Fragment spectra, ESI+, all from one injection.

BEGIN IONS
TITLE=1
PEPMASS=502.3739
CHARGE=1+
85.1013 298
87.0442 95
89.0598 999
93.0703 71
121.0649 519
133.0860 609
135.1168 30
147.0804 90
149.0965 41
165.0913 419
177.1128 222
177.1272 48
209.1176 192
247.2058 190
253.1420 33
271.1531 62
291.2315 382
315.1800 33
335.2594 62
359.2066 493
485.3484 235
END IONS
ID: Tentatively CCCCCCCCCc1ccc(OCCOCCOCCOCCOCCOCCO)cc1 or a related isomer (C27H48O7, [M+NH4]+). Likely class: Benzene and substituted derivatives. tR 10.7 min.
Fragment ions: 85.1013 = C6H13+ | 87.0442 = C4H7O2+ | 93.0703 = C7H9+ | 121.0649 = C8H9O+ | 147.0804 = C10H11O+ | 149.0965 = C10H13O+ | 165.0913 = C10H13O2+ | 177.1272 = C12H17O+ | 209.1176 = C12H17O3+ | 247.2058 = C17H27O+ | 359.2066 = C18H31O7+ | 485.3484 = C27H49O7+
Possible structures for C27H48O7 [M+NH4]+ (probability): CCCCCCC(C)(C)c1ccc(OCCOCCOCCOCCOCCOCCO)cc1, p=21% | CCCCCCCCCc1ccc(OCCOCCOCCOCCOCCOCCO)cc1, p=14% | something else, p=65%

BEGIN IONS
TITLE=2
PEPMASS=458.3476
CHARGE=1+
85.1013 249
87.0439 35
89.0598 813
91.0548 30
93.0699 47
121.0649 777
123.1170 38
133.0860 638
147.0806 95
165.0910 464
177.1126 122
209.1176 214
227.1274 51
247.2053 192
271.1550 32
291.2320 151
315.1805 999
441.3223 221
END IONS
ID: Tentatively CCCCCCCCCc1ccc(OCCOCCOCCOCCOCCO)cc1 or a related isomer (C25H44O6, [M+NH4]+). Likely class: Benzene and substituted derivatives. tR 10.7 min.
Fragment ions: 85.1013 = C6H13+ | 93.0699 = C7H9+ | 121.0649 = C8H9O+ | 147.0806 = C10H11O+ | 165.0910 = C10H13O2+ | 209.1176 = C12H17O3+ | 227.1274 = C12H19O4+ | 247.2053 = C17H27O+ | 315.1805 = C16H27O6+ | 441.3223 = C25H45O6+
Possible structures for C25H44O6 [M+NH4]+ (probability): CCCCCCC(C)(C)c1ccc(OCCOCCOCCOCCOCCO)cc1, p=28% | CCCCCCCCCc1ccc(OCCOCCOCCOCCOCCO)cc1, p=14% | something else, p=58%

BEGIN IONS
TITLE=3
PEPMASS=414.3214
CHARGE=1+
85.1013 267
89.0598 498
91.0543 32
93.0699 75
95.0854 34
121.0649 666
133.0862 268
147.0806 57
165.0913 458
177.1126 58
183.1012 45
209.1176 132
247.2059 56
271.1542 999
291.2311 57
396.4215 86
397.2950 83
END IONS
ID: Ion C23H44NO5+, likely [M+NH4]+ of C23H40O5; structure open. tR 10.7 min.
Fragment ions: 85.1013 = C6H13+ | 93.0699 = C7H9+ | 121.0649 = C8H9O+ | 147.0806 = C10H11O+ | 165.0913 = C10H13O2+ | 183.1012 = C10H15O3+ | 209.1176 = C12H17O3+ | 271.1542 = C14H23O5+ | 397.2950 = C23H41O5+
Possible structures for C23H40O5 [M+NH4]+ (probability): CCCCCCC(C)(C)c1ccc(OCCOCCOCCOCCO)cc1, p=30% | something else, p=70%

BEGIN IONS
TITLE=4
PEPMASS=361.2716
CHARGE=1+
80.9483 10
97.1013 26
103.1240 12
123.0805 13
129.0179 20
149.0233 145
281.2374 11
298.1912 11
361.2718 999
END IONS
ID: Ion formula C21H38NaO3+; adduct and structure open. This ion alone may not settle the call. tR 10.8 min.

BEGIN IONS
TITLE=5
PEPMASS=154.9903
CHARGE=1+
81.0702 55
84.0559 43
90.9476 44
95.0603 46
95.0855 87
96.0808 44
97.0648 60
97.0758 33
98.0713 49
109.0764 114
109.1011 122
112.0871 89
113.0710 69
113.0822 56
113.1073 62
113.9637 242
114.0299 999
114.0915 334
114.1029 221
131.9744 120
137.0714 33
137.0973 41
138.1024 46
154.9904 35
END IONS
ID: No confident formula. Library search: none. tR 10.8 min.

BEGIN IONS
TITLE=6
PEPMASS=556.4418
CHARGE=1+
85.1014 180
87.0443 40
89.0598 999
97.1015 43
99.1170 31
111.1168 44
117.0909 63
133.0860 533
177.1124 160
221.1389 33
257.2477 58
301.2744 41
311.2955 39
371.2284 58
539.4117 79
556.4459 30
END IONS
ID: Tentatively Octaethylene glycol monododecyl ether, CCCCCCCCCCCCOCCOCCOCCOCCOCCOCCOCCOCCO or a related isomer (C28H58O9, [M+NH4]+). Likely class: Organooxygen compounds. tR 10.9 min.
Fragment ions: 85.1014 = C6H13+ | 87.0443 = C4H7O2+ | 89.0598 = C4H9O2+ | 97.1015 = C7H13+ | 111.1168 = C8H15+ | 117.0909 = C6H13O2+ | 133.0860 = C6H13O3+ | 177.1124 = C8H17O4+ | 257.2477 = C16H33O2+ | 301.2744 = C18H37O3+ | 371.2284 = C16H35O9+ | 556.4459 = precursor
Possible structures for C28H58O9 [M+NH4]+ (probability): Octaethylene glycol monododecyl ether, CCCCCCCCCCCCOCCOCCOCCOCCOCCOCCOCCOCCO, p=58% | something else, p=42%

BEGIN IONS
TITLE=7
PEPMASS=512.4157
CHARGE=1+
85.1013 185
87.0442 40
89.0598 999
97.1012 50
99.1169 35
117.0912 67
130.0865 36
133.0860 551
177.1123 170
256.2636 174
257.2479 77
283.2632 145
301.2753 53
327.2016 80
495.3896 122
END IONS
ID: Tentatively Dodecylheptaglycol, CCCCCCCCCCCCOCCOCCOCCOCCOCCOCCOCCO or a related isomer (C26H54O8, [M+NH4]+). Likely class: Organooxygen compounds. tR 10.9 min.
Fragment ions: 85.1013 = C6H13+ | 89.0598 = C4H9O2+ | 97.1012 = C7H13+ | 117.0912 = C6H13O2+ | 133.0860 = C6H13O3+ | 177.1123 = C8H17O4+ | 256.2636 = C16H34NO+ | 257.2479 = C16H33O2+ | 327.2016 = C14H31O8+ | 495.3896 = C26H55O8+
Possible structures for C26H54O8 [M+NH4]+ (probability): Dodecylheptaglycol, CCCCCCCCCCCCOCCOCCOCCOCCOCCOCCOCCO, p=70% | something else, p=30%

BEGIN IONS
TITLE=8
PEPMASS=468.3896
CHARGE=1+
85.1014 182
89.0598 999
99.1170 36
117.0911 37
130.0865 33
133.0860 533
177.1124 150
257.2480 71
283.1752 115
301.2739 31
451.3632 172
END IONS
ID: Ion C24H54NO7+, likely [M+NH4]+ of C24H50O7; structure open. Likely class: Organooxygen compounds. tR 10.9 min.
Fragment ions: 85.1014 = C6H13+ | 257.2480 = C16H33O2+ | 283.1752 = C12H27O7+ | 451.3632 = C24H51O7+
Possible structures for C24H50O7 [M+NH4]+ (probability): Hexaethylene glycol monododecyl ether, CCCCCCCCCCCCOCCOCCOCCOCCOCCOCCO, p=38% | CCCCCCCCCCC(C)OCCOCCOCCOCCOCCOCCO (in silico), p=5% | something else, p=57%

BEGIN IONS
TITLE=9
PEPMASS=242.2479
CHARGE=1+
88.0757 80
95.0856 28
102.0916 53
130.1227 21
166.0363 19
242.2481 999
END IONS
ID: Ion C15H32NO+, likely [M+H]+ of C15H31NO; structure open. tR 10.9 min.
Fragment ions: 88.0757 = C4H10NO+ | 95.0856 = C7H11+ | 102.0916 = C5H12NO+ | 130.1227 = C7H16NO+ | 242.2481 = precursor
Possible structures for C15H31NO [M+H]+ (probability): Pentadecanamide, CCCCCCCCCCCCCCC(N)=O, p=32% | N-tridecylacetamide, CCCCCCCCCCCCCNC(C)=O, p=4% | N-methyltetradecanamide, CCCCCCCCCCCCCC(=O)NC, p=3% | something else, p=61%

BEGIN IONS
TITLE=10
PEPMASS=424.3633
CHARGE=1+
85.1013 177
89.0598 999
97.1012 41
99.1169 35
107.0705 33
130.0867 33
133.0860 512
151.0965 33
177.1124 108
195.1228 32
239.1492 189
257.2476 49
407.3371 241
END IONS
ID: [M+NH4]+ of C22H46O6; probably Laureth-5, CCCCCCCCCCCCOCCOCCOCCOCCOCCO or a near isomer. Likely class: Organooxygen compounds. tR 10.9 min.
Fragment ions: 85.1013 = C6H13+ | 97.1012 = C7H13+ | 239.1492 = C10H23O6+ | 407.3371 = C22H47O6+
Possible structures for C22H46O6 [M+NH4]+ (probability): Laureth-5, CCCCCCCCCCCCOCCOCCOCCOCCOCCO, p=82% | something else, p=18%

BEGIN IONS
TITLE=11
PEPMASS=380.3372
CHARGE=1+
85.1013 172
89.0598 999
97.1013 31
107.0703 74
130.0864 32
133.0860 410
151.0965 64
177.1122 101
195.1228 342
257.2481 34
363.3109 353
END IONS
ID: [M+NH4]+ of C20H42O5; probably 3,6,9,12-Tetraoxatetracosan-1-ol, CCCCCCCCCCCCOCCOCCOCCOCCO or a near isomer. Likely class: Organooxygen compounds. tR 10.9 min.
Fragment ions: 85.1013 = C6H13+ | 107.0703 = C4H11O3+ | 151.0965 = C6H15O4+ | 195.1228 = C8H19O5+ | 363.3109 = C20H43O5+
Possible structures for C20H42O5 [M+NH4]+ (probability): 3,6,9,12-Tetraoxatetracosan-1-ol, CCCCCCCCCCCCOCCOCCOCCOCCO, p=83% | 2-[2-[2-[2-(3-methylundecoxy)ethoxy]ethoxy]ethoxy]ethanol, CCCCCCCCC(C)CCOCCOCCOCCOCCO, p=6% | something else, p=11%

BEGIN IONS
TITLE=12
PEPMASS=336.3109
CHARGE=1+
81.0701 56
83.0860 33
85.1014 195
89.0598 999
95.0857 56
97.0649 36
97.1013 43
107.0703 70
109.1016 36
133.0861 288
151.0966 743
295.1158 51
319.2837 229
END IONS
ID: [M+NH4]+ of C18H38O4; probably Triethylene Glycol Monododecyl Ether, CCCCCCCCCCCCOCCOCCOCCO or a near isomer. Likely class: Organooxygen compounds. tR 11.0 min.
Fragment ions: 81.0701 = C6H9+ | 85.1014 = C6H13+ | 95.0857 = C7H11+ | 97.1013 = C7H13+ | 107.0703 = C4H11O3+ | 151.0966 = C6H15O4+ | 319.2837 = C18H39O4+
Possible structures for C18H38O4 [M+NH4]+ (probability): Triethylene Glycol Monododecyl Ether, CCCCCCCCCCCCOCCOCCOCCO, p=71% | 2-[2-[2-(10-methylundecoxy)ethoxy]ethoxy]ethanol, CC(C)CCCCCCCCCOCCOCCOCCO, p=6% | 2-[2-[2-(3-methylundecoxy)ethoxy]ethoxy]ethanol, CCCCCCCCC(C)CCOCCOCCOCCO, p=5% | 2-[2-[2-(9-methylundecoxy)ethoxy]ethoxy]ethanol, CCC(C)CCCCCCCCOCCOCCOCCO, p=4% | 2-[2-[2-(5-methylundecoxy)ethoxy]ethoxy]ethanol, CCCCCCC(C)CCCCOCCOCCOCCO, p=3% | something else, p=11%

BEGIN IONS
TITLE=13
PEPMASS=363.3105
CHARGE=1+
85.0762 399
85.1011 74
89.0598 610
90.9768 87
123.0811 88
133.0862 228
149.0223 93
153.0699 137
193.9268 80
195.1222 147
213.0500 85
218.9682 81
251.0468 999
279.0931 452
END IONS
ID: Best ion formula, uncertain: C20H43O5+. tR 11.0 min.

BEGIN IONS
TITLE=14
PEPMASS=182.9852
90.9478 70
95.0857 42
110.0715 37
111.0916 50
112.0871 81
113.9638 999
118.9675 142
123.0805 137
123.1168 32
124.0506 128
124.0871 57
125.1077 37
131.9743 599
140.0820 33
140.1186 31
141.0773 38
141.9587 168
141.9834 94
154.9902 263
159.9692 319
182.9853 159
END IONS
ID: Reads as inorganic or metal-containing ion. A better scan would help confirm this. tR 11.0 min.

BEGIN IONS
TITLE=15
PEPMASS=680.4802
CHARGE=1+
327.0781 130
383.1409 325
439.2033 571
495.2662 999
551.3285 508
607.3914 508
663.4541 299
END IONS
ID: Likely Tris(2,4-di-tert-butylphenyl)phosphate, CC(C)(C)c1ccc(OP(=O)(Oc2ccc(C(C)(C)C)cc2C(C)(C)C)Oc2ccc(C(C)(C)C)cc2C(C)(C)C)c(C(C)(C)C)c1 (C42H63O4P, [M+NH4]+). Likely class: Organic phosphoric acids and derivatives. tR 11.0 min.
Fragment ions: 327.0781 = C18H16O4P+ | 383.1409 = C22H24O4P+ | 439.2033 = C26H32O4P+ | 495.2662 = C30H40O4P+ | 551.3285 = C34H48O4P+ | 607.3914 = C38H56O4P+ | 663.4541 = C42H64O4P+
Possible structures for C42H63O4P [M+NH4]+ (probability): Tris(2,4-di-tert-butylphenyl)phosphate, CC(C)(C)c1ccc(OP(=O)(Oc2ccc(C(C)(C)C)cc2C(C)(C)C)Oc2ccc(C(C)(C)C)cc2C(C)(C)C)c(C(C)(C)C)c1, p=84% | something else, p=16%

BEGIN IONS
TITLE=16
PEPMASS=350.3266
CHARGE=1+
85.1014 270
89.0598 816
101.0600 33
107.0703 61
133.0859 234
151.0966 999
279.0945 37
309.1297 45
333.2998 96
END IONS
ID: Tentatively 2-[2-(2-tridecoxyethoxy)ethoxy]ethanol, CCCCCCCCCCCCCOCCOCCOCCO or a related isomer (C19H40O4, [M+NH4]+). Likely class: Organooxygen compounds. tR 11.0 min.
Fragment ions: 85.1014 = C6H13+ | 107.0703 = C4H11O3+ | 151.0966 = C6H15O4+ | 333.2998 = C19H41O4+
Possible structures for C19H40O4 [M+NH4]+ (probability): 2-[2-(2-tridecoxyethoxy)ethoxy]ethanol, CCCCCCCCCCCCCOCCOCCOCCO, p=57% | something else, p=43%

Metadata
Source given for the study: environmental samples
MS platform: Q Exactive
Study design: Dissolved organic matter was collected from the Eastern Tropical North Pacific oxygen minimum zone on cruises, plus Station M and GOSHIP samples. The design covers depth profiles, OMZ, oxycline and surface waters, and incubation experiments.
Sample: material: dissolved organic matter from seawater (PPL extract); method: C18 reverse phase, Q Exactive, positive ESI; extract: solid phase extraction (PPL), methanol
Dataset: Lab ETNP 2017 and 2018
